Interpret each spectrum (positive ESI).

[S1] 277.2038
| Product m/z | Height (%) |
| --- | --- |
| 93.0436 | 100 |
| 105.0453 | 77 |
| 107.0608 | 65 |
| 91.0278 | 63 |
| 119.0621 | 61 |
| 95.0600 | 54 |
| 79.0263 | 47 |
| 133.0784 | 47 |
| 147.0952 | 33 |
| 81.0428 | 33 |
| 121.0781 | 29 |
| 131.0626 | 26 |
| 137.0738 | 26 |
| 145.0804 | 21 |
Fragments with one fitting formula: 107.0608 C6H7N2+, 95.0600 C5H7N2+. No confident formula. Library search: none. Elutes at 262 s.

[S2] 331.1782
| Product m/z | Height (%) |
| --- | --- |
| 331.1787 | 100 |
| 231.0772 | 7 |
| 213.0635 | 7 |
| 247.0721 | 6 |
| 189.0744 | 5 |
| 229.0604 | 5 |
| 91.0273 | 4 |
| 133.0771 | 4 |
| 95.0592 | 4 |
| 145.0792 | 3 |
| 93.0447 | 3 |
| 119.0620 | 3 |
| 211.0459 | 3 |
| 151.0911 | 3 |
Fragments with one fitting formula: 93.0447 C5H5N2+. No confident formula. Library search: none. Elutes at 264 s.

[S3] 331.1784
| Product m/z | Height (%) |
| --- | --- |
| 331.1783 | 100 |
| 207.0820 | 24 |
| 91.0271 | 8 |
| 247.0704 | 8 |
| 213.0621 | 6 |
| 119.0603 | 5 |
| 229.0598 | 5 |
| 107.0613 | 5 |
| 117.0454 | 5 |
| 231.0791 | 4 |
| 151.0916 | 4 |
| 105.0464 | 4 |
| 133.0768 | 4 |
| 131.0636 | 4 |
Fragments with one fitting formula: 119.0603 C7H7N2+. No confident formula. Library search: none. Elutes at 265 s.

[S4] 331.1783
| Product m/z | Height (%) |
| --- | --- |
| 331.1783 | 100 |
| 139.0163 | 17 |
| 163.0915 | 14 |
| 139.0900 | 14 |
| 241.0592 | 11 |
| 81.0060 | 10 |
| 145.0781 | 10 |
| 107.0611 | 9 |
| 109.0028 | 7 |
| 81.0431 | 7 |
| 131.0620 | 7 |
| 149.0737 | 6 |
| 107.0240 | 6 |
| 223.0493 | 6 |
No confident formula. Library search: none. Elutes at 267 s.

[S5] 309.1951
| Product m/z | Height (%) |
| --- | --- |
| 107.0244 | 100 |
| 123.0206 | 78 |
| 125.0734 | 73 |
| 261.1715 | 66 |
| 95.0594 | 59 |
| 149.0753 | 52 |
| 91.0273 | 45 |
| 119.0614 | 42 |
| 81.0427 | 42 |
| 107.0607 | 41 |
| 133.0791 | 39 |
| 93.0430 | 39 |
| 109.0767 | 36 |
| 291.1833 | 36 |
Mass differences fit H2O to 291.1833. Fragments with one fitting formula: 109.0767 C6H9N2+, 107.0607 C6H7N2+. No confident formula. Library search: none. Elutes at 267 s.

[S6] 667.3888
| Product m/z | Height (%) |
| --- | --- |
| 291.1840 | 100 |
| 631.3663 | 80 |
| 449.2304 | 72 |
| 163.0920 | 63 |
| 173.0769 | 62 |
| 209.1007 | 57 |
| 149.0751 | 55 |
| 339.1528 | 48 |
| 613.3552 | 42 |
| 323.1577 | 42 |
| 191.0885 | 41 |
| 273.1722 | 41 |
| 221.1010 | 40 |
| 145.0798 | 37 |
Mass differences fit 2 H2O to 631.3663, 3 H2O to 613.3552. No confident formula. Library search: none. Elutes at 267 s.

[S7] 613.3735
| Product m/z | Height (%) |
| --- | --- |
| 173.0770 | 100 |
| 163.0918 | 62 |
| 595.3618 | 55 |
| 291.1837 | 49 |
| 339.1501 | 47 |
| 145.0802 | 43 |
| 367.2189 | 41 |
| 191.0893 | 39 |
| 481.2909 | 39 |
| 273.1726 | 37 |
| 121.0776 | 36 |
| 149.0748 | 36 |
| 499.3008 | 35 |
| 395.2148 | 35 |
Mass differences fit H2O to 595.3618. No confident formula. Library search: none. Elutes at 267 s.

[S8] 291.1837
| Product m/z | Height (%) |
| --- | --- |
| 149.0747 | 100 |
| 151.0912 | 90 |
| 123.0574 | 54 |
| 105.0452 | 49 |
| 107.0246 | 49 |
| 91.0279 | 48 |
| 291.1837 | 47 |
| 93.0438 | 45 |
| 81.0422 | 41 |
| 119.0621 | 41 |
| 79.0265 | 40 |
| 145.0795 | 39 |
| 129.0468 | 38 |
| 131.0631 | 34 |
No confident formula. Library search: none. Elutes at 268 s.

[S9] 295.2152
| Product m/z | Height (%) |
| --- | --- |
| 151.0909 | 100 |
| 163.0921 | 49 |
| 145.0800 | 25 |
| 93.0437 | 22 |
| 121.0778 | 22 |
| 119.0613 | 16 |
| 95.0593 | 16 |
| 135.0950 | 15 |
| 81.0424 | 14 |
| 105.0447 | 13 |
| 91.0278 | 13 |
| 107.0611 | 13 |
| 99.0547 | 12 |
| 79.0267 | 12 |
Fragments with one fitting formula: 105.0447 C6H5N2+. No confident formula. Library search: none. Elutes at 273 s.

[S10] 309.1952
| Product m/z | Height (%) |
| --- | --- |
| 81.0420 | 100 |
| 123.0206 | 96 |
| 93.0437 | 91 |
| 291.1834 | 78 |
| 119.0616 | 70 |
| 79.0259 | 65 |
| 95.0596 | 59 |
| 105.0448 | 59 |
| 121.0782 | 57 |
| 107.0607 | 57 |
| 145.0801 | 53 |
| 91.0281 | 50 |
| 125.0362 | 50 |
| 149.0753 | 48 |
Mass differences fit H2O to 291.1834. Fragments with one fitting formula: 107.0607 C6H7N2+, 105.0448 C6H5N2+, 95.0596 C5H7N2+. No confident formula. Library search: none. Elutes at 277 s.

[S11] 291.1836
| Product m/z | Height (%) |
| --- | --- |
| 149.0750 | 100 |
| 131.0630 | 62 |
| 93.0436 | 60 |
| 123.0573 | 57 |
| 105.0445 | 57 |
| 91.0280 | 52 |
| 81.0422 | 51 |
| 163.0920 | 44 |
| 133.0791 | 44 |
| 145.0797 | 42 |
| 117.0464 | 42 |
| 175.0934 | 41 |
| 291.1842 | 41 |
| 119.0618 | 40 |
Fragments with one fitting formula: 105.0445 C6H5N2+. No confident formula. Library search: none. Elutes at 277 s.

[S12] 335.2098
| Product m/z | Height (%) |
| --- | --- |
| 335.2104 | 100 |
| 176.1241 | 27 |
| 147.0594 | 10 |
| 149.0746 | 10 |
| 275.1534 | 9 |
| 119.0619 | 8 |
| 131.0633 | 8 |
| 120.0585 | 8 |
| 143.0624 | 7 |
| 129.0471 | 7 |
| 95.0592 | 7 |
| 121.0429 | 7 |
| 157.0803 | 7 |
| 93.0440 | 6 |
Fragments with one fitting formula: 93.0440 C5H5N2+. No confident formula. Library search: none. Elutes at 277 s.

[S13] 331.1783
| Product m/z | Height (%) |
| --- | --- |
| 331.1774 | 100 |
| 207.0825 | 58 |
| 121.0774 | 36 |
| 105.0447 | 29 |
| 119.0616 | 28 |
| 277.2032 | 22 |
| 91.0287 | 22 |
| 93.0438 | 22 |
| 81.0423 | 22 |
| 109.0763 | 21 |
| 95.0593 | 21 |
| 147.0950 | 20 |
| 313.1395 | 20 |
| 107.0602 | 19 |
Fragments with one fitting formula: 109.0763 C6H9N2+, 107.0602 C6H7N2+, 105.0447 C6H5N2+, 91.0287 C5H3N2+. No confident formula. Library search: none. Elutes at 278 s.

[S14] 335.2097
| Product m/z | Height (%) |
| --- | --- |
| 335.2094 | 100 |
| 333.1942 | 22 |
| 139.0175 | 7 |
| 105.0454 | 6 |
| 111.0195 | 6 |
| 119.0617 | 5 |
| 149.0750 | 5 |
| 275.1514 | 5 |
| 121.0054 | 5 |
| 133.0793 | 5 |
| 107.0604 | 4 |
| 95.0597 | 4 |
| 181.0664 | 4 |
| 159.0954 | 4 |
Fragments with one fitting formula: 107.0604 C6H7N2+, 95.0597 C5H7N2+. No confident formula. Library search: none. Elutes at 279 s.

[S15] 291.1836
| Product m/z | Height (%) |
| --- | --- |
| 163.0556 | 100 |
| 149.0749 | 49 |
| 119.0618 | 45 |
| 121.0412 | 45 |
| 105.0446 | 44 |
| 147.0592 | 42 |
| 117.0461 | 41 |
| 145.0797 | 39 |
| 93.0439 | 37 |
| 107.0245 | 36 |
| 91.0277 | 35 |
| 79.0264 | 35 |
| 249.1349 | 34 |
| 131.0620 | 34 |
Mass differences fit C3H6 to 249.1349. Fragments with one fitting formula: 105.0446 C6H5N2+, 93.0439 C5H5N2+. No confident formula. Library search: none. Elutes at 279 s.

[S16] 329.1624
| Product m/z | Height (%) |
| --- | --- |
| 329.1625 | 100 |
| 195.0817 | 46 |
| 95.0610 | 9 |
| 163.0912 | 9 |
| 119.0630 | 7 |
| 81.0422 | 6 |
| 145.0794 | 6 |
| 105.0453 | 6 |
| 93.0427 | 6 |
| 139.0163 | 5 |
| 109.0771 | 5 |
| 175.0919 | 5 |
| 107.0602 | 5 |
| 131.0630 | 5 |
Fragments with one fitting formula: 107.0602 C6H7N2+, 95.0610 C5H7N2+. No confident formula. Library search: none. Elutes at 282 s.

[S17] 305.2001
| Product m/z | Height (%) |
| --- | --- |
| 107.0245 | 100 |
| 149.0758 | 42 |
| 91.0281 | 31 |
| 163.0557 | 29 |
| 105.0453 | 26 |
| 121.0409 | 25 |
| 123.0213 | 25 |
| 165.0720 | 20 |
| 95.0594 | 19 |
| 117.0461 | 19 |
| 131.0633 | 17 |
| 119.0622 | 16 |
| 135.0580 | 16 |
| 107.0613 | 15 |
No confident formula. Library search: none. Elutes at 283 s.

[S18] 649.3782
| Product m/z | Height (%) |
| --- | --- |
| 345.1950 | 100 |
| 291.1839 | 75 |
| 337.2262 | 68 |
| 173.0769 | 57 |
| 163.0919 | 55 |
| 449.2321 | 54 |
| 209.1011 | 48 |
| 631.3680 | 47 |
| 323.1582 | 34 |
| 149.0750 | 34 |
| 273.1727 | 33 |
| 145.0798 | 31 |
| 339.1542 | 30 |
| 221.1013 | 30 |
Mass differences fit H2O to 631.3680. No confident formula. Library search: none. Elutes at 283 s.

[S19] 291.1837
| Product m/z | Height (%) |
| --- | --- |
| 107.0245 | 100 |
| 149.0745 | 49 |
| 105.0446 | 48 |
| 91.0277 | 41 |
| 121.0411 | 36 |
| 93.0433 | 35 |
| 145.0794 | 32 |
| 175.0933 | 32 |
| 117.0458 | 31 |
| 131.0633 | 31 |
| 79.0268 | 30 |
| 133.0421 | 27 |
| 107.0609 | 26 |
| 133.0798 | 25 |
Fragments with one fitting formula: 105.0446 C6H5N2+. No confident formula. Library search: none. Elutes at 284 s.

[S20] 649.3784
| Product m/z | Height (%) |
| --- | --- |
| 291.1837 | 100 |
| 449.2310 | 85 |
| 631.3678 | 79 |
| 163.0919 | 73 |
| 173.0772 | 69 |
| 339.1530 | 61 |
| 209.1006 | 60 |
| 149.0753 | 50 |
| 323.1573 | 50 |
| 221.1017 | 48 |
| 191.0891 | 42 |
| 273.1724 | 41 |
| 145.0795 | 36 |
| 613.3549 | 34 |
Mass differences fit H2O to 631.3678, 2 H2O to 613.3549. No confident formula. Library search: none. Elutes at 285 s.

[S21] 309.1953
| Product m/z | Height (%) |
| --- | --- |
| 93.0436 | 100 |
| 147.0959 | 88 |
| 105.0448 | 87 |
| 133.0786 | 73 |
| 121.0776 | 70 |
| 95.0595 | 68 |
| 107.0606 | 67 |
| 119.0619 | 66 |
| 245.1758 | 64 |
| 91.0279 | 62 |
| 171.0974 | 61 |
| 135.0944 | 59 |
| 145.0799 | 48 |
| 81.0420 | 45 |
Fragments with one fitting formula: 107.0606 C6H7N2+, 105.0448 C6H5N2+. No confident formula. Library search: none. Elutes at 288 s.

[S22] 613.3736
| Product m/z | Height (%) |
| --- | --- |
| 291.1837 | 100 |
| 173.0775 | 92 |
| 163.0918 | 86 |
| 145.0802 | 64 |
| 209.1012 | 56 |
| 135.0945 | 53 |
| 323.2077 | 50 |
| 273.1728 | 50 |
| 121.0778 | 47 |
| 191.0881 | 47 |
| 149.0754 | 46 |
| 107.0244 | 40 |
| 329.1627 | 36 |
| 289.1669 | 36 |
No confident formula. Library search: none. Elutes at 290 s.

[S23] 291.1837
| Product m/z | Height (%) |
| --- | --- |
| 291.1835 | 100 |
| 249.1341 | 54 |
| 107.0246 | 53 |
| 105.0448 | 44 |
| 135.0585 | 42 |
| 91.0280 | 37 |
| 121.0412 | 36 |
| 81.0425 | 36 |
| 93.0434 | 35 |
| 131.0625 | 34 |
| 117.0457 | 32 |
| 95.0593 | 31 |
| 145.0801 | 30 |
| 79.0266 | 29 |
Fragments with one fitting formula: 105.0448 C6H5N2+. No confident formula. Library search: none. Elutes at 292 s.

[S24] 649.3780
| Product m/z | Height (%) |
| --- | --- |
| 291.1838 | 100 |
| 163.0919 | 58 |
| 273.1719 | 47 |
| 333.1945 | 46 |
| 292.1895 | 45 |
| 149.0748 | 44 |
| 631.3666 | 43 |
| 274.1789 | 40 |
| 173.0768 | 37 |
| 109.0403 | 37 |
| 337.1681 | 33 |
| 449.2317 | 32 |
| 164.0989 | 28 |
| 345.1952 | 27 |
Mass differences fit H2O to 631.3666. No confident formula. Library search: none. Elutes at 293 s.

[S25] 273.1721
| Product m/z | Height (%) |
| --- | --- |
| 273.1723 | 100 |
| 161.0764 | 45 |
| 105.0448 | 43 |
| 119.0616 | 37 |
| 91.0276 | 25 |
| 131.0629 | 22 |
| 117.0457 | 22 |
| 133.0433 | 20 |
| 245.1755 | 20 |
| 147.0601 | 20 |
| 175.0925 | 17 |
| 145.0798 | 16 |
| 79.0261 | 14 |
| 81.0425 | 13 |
Mass differences fit CO to 245.1755. Fragments with one fitting formula: 105.0448 C6H5N2+. No confident formula. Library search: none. Elutes at 294 s.

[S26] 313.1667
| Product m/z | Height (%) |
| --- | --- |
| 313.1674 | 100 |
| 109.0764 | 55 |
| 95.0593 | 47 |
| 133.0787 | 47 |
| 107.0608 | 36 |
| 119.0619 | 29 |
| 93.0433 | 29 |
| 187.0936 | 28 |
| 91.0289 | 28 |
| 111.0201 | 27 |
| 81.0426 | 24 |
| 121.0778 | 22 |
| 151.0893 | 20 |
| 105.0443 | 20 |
Best ion formula, uncertain: C17H21N4O2+. Elutes at 295 s.

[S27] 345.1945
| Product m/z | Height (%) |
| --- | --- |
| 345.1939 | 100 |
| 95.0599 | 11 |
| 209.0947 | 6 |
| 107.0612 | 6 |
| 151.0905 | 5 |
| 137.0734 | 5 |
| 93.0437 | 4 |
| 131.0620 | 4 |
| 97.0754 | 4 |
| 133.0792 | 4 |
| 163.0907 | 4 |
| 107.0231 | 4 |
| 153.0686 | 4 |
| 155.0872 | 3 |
Fragments with one fitting formula: 97.0754 C5H9N2+, 95.0599 C5H7N2+. No confident formula. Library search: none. Elutes at 297 s.

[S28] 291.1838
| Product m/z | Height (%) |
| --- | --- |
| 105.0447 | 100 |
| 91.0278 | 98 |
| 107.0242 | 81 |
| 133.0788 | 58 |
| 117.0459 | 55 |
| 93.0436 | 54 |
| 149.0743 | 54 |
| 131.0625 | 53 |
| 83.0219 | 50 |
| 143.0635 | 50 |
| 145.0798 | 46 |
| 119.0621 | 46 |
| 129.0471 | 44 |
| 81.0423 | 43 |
Fragments with one fitting formula: 105.0447 C6H5N2+. No confident formula. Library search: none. Elutes at 299 s.

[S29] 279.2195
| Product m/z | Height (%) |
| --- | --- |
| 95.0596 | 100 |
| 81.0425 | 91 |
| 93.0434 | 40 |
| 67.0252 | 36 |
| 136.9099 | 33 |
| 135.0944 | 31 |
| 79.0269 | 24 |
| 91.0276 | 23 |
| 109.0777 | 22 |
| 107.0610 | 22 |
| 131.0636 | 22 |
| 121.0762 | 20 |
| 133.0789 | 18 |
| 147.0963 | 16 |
No confident formula. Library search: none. Elutes at 299 s.

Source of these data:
Source: Cantharellus cascadensis
MS platform: impact HD
Material: mushroom fruiting body tissue
Extract: methanol
Setting: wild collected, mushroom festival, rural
Project: Mount Pisgah Mushrooms 2019 Samples
